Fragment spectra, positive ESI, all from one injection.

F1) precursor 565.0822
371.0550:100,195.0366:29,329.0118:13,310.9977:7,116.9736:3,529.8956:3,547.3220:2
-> Ranked ion formulas (unconfirmed): C16H27N2O16P2+ (score 0.10, explains 87%). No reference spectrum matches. Observed at 2.5 min.

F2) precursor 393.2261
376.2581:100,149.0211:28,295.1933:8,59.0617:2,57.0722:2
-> Best ion formula, uncertain: C22H33O6+. This scan alone may not settle the call. Much of the strong signal is not assigned to this ion. Observed at 2.4 min.

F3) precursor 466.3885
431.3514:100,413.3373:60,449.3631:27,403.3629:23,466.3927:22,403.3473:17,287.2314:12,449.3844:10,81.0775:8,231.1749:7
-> Best ion formula, uncertain: C28H52NO4+. This scan alone may not settle the call. Estimated probability 0.74. Observed at 2.4 min.
Structure candidates for C28H48O4 [M+NH4]+, most likely first: CC(C)CCCC(C)C1CCC2C(CC(=O)O)C(C3(C)CCC(O)CC3=O)CCC2(C)C1: 0.13 | none of these: 0.87
Peaks: 231.1749 = C16H23O+ | 403.3473 = C26H45NO2+• | 431.3514 = C28H47O3+ (loss of H2O + NH3) | 449.3631 = C28H49O4+ (loss of NH3) | 466.3927 = precursor

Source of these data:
Organism: Homo sapiens
Clinical group: healthy control
Method: positive mode QTOF
Material: fasted plasma
Study: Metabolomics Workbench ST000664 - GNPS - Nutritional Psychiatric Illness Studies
